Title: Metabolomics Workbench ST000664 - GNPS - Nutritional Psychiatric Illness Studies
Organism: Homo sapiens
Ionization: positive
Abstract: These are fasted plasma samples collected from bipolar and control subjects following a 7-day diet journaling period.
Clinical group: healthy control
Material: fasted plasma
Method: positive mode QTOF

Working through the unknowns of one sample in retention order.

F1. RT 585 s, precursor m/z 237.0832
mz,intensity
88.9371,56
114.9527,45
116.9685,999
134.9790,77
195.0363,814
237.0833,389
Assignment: Probably not a sample metabolite as such: calcium adduct ion, CaC8H21O3S+. Confidence 0.93.

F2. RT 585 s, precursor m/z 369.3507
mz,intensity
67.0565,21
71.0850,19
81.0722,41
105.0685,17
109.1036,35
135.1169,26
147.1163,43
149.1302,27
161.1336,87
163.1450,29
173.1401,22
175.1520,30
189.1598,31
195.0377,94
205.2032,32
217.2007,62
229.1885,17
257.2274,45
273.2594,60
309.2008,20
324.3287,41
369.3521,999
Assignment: Composition C27H45+; not identified further.

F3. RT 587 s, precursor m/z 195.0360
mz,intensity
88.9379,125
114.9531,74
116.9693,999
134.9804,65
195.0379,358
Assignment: Reads as inorganic or metal-containing ion. Confidence 0.80.

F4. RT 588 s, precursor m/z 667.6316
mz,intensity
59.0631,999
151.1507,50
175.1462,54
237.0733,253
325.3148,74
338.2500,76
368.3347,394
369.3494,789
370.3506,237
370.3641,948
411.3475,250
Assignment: Best ion formula, uncertain: C41H83N2O4+. Another ion of the same compound would help confirm this.

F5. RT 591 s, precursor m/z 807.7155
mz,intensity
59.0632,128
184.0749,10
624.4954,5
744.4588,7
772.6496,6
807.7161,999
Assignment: Best ion formula, uncertain: C49H95N2O6+. Another ion of the same compound would help confirm this.

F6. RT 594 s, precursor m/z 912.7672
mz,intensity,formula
577.5140,45,
599.5025,45,C39H67O4+
601.5163,821,C39H69O4+
603.5311,229,C39H71O4+
613.4761,41,
895.7331,193,
899.7033,51,
912.7594,999,C57H102NO7+ (precursor)
Assignment: Best ion formula, uncertain: C57H102NO7+.

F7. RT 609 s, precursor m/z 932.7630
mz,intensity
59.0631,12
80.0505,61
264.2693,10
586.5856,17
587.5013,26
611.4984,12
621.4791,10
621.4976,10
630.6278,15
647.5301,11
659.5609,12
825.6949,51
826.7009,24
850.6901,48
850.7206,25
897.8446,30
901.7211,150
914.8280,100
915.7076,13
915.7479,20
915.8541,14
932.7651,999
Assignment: Best ion formula, uncertain: C60H102NO6+.

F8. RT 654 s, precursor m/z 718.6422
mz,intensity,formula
369.3514,999,C27H45+
397.3820,307,C29H49+
718.6467,295,C49H84NO2+ (precursor)
Assignment: Likely the lipid CE 22:4 (C49H80O2, [M+NH4]+). Confidence 0.71.

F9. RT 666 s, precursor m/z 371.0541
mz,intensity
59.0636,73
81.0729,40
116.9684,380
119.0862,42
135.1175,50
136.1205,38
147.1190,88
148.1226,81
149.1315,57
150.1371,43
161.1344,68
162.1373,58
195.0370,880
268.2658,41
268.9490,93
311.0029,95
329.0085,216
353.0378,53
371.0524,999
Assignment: Reads as metal adduct ion. A better scan would help confirm this. Confidence 0.76.

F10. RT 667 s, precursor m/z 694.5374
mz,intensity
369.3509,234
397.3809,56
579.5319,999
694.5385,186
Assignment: Best ion formula, uncertain: C37H77NO8P+.

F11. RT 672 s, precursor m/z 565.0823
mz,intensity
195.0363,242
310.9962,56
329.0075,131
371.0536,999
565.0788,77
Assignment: Candidate ion formulas, none certain: C27H22N2O8PS+ (100% of fragment height). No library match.

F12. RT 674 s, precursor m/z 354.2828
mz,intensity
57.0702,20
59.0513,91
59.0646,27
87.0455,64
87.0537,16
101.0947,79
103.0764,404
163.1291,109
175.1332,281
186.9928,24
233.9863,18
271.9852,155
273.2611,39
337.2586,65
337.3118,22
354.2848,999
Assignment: Precursor loses NH3 to 337.2586. Small ions: 103.0764 C5H11O2+. No formula scored well. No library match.

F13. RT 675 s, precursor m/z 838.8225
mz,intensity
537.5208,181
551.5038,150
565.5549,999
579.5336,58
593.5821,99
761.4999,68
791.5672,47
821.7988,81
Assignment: No formula scored well. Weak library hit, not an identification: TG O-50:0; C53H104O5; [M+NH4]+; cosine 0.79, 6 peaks.

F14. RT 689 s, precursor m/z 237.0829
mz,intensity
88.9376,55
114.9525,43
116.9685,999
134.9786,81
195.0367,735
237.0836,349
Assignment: Probably not a sample metabolite as such: calcium adduct ion, CaC8H21O3S+. Confidence 0.93.

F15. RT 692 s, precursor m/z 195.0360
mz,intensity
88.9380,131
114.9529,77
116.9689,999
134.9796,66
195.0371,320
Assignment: Reads as inorganic or metal-containing ion. Confidence 0.80.

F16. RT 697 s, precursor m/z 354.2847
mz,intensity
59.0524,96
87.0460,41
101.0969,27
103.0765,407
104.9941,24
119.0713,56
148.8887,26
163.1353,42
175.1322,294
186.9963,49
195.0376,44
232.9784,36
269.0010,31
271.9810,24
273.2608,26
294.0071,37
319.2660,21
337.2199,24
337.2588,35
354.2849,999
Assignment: Small ions: 103.0765 C5H11O2+, 101.0969 C6H13O+. No formula scored well. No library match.

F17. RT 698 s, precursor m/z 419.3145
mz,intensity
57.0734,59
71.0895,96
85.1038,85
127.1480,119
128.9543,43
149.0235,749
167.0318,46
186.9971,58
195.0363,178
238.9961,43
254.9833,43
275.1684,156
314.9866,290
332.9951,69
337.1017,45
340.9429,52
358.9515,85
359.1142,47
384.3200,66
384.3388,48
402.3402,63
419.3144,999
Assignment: Composition C26H43O4+; not identified further. A better scan would help confirm this.

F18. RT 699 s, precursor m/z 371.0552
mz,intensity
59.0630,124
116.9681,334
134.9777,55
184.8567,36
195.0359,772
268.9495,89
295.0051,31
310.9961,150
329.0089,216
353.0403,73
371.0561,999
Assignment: Reads as metal adduct ion. A better scan would help confirm this. Confidence 0.73.

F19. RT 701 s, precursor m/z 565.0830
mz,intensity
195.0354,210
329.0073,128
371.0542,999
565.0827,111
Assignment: Candidate ion formulas, none certain: C16H27N2O16P2+ (96% of fragment height). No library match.

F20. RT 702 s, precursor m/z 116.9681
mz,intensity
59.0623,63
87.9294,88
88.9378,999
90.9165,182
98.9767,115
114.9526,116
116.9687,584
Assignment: Reads as inorganic or metal-containing ion. Confidence 0.80.

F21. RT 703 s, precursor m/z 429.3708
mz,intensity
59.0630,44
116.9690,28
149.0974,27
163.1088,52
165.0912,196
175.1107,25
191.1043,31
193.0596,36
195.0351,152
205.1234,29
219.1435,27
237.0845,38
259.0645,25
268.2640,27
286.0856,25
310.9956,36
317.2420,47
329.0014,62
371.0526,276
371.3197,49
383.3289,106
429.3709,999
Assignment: Composition C29H49O2+; not identified further. A better scan would help confirm this.

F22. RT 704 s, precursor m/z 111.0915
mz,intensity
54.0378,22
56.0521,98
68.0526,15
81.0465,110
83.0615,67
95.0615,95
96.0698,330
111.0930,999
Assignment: Composition C6H11N2+; not identified further.
